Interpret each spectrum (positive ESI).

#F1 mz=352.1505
70.065 / 46 C4H8N+
86.097 / 50 C5H12N+
120.081 / 999 C8H10N+
136.075 / 45 C8H10NO+
170.044 / 42 C7H8NO4+
172.076 / 34
175.086 / 30
205.082 / 56 C7H13N2O5+
217.097 / 148 C12H13N2O2+
235.107 / 229 C12H15N2O3+
263.102 / 129 C13H15N2O4+ loss of C3H7NO2
297.031 / 32
ID: Likely Phe-Asp-Ala, CC(NC(=O)C(CC(=O)O)NC(=O)C(N)Cc1ccccc1)C(=O)O or a close isomer (C16H21N3O6, [M+H]+). Likely class: Polypeptides. It comes off at 63 s.
Chance of each structure for C16H21N3O6 [M+H]+: 74% Phe-Asp-Ala, CC(NC(=O)C(CC(=O)O)NC(=O)C(N)Cc1ccccc1)C(=O)O; 26% not listed

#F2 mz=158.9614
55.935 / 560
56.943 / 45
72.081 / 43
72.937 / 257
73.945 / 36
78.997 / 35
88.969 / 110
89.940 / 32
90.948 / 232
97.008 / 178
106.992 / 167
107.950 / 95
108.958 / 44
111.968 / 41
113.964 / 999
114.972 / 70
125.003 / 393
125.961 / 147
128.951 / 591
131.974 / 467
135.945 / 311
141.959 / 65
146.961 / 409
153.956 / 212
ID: Reads as inorganic or metal-containing ion. It comes off at 45 s.

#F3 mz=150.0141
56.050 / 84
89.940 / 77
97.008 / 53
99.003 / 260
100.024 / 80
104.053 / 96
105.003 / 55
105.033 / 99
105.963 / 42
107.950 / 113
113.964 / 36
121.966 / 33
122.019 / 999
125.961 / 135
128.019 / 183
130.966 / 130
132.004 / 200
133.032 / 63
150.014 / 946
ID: Neutral losses: H2O to 132.004, CO to 122.019. It comes off at 59 s.

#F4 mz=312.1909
57.070 / 174 C4H9+
60.045 / 61 C2H6NO+
70.066 / 999 C4H8N+
72.081 / 296 C4H10N+
84.960 / 114
91.099 / 73
110.071 / 115 C5H8N3+
116.070 / 340 C5H10NO2+
117.890 / 69
121.065 / 105 C8H9O+
136.075 / 117 C8H10NO+
169.133 / 927 C9H17N2O+
174.900 / 131
186.027 / 66
192.910 / 261
197.128 / 470 C10H17N2O2+
210.921 / 129
220.906 / 131
248.900 / 714
266.911 / 366
288.927 / 138
288.969 / 80
ID: [M+H]+ of C15H25N3O4; a weak lead is Val-pro-pro, CC(C)C(N)C(=O)N1CCCC1C(=O)N1CCCC1C(=O)O or something close to it. It comes off at 50 s.
Chance of each structure for C15H25N3O4 [M+H]+: 44% Val-pro-pro, CC(C)C(N)C(=O)N1CCCC1C(=O)N1CCCC1C(=O)O; 3% Pro-Val-Pro, CC(C)C(NC(=O)C1CCCN1)C(=O)N1CCCC1C(=O)O; 53% not listed

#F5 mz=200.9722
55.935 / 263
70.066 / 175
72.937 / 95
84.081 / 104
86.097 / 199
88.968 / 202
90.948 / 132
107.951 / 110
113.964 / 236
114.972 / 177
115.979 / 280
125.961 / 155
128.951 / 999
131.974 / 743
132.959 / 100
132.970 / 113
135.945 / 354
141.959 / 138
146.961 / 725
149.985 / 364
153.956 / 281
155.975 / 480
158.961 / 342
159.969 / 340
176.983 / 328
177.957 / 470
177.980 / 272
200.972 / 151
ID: Likely iron adduct ion: FeC5H7NO4+. This scan alone may not settle the call. It comes off at 46 s.

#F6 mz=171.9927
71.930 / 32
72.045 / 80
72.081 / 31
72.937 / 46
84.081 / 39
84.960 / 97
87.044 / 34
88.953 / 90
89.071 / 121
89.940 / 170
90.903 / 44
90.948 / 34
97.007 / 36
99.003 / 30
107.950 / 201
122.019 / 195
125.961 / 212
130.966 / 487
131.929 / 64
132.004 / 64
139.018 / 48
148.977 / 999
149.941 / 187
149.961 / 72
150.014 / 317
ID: Reads as inorganic or metal-containing ion. It comes off at 57 s.

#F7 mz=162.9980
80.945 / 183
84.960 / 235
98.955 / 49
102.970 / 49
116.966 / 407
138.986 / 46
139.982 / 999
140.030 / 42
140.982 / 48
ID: Reads as inorganic or metal-containing ion. It comes off at 58 s.

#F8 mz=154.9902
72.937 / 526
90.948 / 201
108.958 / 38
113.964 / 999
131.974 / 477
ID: Reads as inorganic or metal-containing ion. It comes off at 59 s.

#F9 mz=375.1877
84.045 / 548 C4H6NO+
86.097 / 999 C5H12N+
87.055 / 335 C3H7N2O+
88.039 / 150 C3H6NO2+
102.055 / 845 C4H8NO2+
115.050 / 132 C4H7N2O2+
132.102 / 608 C6H14NO2+
157.061 / 173 C6H9N2O3+
169.061 / 109 C7H9N2O3+
171.077 / 143 C7H11N2O3+
181.061 / 490 C8H9N2O3+
185.056 / 198 C7H9N2O4+
197.129 / 134 C10H17N2O2+
198.088 / 139 C8H12N3O3+
199.071 / 516 C8H11N2O4+
209.056 / 132
216.098 / 765 C8H14N3O4+
217.081 / 285 C8H13N2O5+
226.083 / 683 C9H12N3O4+
243.134 / 214 C11H19N2O4+
244.092 / 620 C9H14N3O5+
245.076 / 144 C9H13N2O6+
277.118 / 100 C14H17N2O4+ loss of CH10N2O3
281.112 / 110
294.143 / 222
341.135 / 179
357.178 / 115 C15H25N4O6+ loss of H2O
358.163 / 60
ID: [M+H]+ of C15H26N4O7; a weak lead is Asn-Glu-Ile, CCC(C)C(NC(=O)C(CCC(=O)O)NC(=O)C(N)CC(N)=O)C(=O)O or something close to it. It comes off at 49 s.
Chance of each structure for C15H26N4O7 [M+H]+: 34% Asn-Glu-Ile, CCC(C)C(NC(=O)C(CCC(=O)O)NC(=O)C(N)CC(N)=O)C(=O)O; 3% Asn-Glu-Leu, CC(C)CC(NC(=O)C(CCC(=O)O)NC(=O)C(N)CC(N)=O)C(=O)O; 63% not listed

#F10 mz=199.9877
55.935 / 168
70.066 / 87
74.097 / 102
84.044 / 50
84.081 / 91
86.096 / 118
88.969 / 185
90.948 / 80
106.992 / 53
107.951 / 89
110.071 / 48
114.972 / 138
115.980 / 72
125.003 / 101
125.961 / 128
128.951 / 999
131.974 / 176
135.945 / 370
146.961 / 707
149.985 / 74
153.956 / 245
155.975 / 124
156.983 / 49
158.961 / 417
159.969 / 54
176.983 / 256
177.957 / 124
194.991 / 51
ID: Reads as inorganic or metal-containing ion. It comes off at 56 s.

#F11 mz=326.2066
70.065 / 999 C4H8N+
71.064 / 36
86.096 / 288 C5H12N+
89.060 / 56
110.071 / 452 C5H8N3+
116.071 / 175 C5H10NO2+
183.149 / 352 C10H19N2O+
192.087 / 41
211.145 / 309 C11H19N2O2+
213.123 / 767 C10H17N2O3+
221.261 / 43
274.905 / 56
299.008 / 83
326.209 / 71 C16H28N3O4+ (precursor)
ID: [M+H]+ of C16H27N3O4; a weak lead is Ile-Pro-Pro, CCC(C)C(N)C(=O)N1CCCC1C(=O)N1CCCC1C(=O)O or something close to it. It comes off at 58 s.
Chance of each structure for C16H27N3O4 [M+H]+: 55% Ile-Pro-Pro, CCC(C)C(N)C(=O)N1CCCC1C(=O)N1CCCC1C(=O)O; 13% Leu-Pro-Pro, CC(C)CC(N)C(=O)N1CCCC1C(=O)N1CCCC1C(=O)O; 32% not listed

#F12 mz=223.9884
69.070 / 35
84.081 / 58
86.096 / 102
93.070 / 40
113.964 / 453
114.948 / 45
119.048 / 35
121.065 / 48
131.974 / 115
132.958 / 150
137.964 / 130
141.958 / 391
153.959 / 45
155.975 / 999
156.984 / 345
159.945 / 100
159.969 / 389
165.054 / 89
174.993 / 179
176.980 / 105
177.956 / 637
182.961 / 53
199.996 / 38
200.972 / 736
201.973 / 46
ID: Reads as inorganic or metal-containing ion. It comes off at 61 s.

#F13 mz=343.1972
70.065 / 999 C4H8N+
84.081 / 35
86.096 / 258 C5H12N+
87.055 / 48 C3H7N2O+
116.071 / 268 C5H10NO2+
129.102 / 45 C6H13N2O+
143.118 / 46 C7H15N2O+
173.092 / 399 C7H13N2O3+
184.108 / 125 C8H14N3O2+
195.076 / 35
212.103 / 98 C9H14N3O3+
229.155 / 476 C11H21N2O3+
231.097 / 35
239.138 / 217 C12H19N2O3+
267.135 / 225 C13H19N2O4+ loss of C2H8N2O
309.143 / 361
310.146 / 42
325.186 / 117
326.171 / 138 C15H24N3O5+ loss of NH3
343.199 / 94 C15H27N4O5+ (precursor)
ID: [M+H]+ of C15H26N4O5; a weak lead is Asn-Pro-Ile, CCC(C)C(NC(=O)C1CCCN1C(=O)C(N)CC(N)=O)C(=O)O or something close to it. It comes off at 53 s.
Chance of each structure for C15H26N4O5 [M+H]+: 14% Asn-Pro-Ile, CCC(C)C(NC(=O)C1CCCN1C(=O)C(N)CC(N)=O)C(=O)O; 8% Asn-Pro-Leu, CC(C)CC(NC(=O)C1CCCN1C(=O)C(N)CC(N)=O)C(=O)O; 78% not listed

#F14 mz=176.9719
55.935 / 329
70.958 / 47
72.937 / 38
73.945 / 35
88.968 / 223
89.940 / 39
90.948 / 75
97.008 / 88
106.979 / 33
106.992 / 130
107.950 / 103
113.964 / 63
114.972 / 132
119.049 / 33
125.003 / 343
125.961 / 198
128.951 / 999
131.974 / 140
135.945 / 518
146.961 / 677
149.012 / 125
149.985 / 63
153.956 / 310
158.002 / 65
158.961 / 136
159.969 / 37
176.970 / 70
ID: Reads as inorganic or metal-containing ion. It comes off at 46 s.

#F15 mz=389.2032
72.081 / 104 C4H10N+
83.061 / 192 C4H7N2+
84.044 / 571 C4H6NO+
84.081 / 124 C5H10N+
86.097 / 999 C5H12N+
101.071 / 80 C4H9N2O+
102.055 / 183 C4H8NO2+
129.066 / 290 C5H9N2O2+
129.103 / 118 C6H13N2O+
132.102 / 798 C6H14NO2+
167.083 / 110 C8H11N2O2+
195.077 / 187 C9H11N2O3+
197.129 / 176 C10H17N2O2+
203.139 / 60 C9H19N2O3+
212.103 / 492 C9H14N3O3+
213.087 / 118 C9H13N2O4+
230.113 / 100 C9H16N3O4+
240.098 / 339 C10H14N3O4+
241.081 / 195 C10H13N2O5+
243.134 / 147 C11H19N2O4+
258.109 / 189 C10H16N3O5+
371.193 / 338 C16H27N4O6+ loss of H2O
ID: [M+H]+ of C16H28N4O7; a weak lead is Gln-Glu-Leu, CC(C)CC(NC(=O)C(CCC(=O)O)NC(=O)C(N)CCC(N)=O)C(=O)O or something close to it. Likely class: Carboxylic acids and derivatives. It comes off at 49 s.
Chance of each structure for C16H28N4O7 [M+H]+: 34% Gln-Glu-Leu, CC(C)CC(NC(=O)C(CCC(=O)O)NC(=O)C(N)CCC(N)=O)C(=O)O; 9% Gln-Glu-Ile, CCC(C)C(NC(=O)C(CCC(=O)O)NC(=O)C(N)CCC(N)=O)C(=O)O; 8% Glu-Gln-Leu, CC(C)CC(NC(=O)C(CCC(N)=O)NC(=O)C(N)CCC(=O)O)C(=O)O; 49% not listed

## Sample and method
Organism: Mus musculus
Acquired on: Q Exactive
Preparation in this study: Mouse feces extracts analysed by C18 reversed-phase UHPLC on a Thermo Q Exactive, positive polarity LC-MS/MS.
Run details: medium: high-fat diet; genotype: Fpr1 knockout; material: feces
Project: SEED - Fpr1
Keywords: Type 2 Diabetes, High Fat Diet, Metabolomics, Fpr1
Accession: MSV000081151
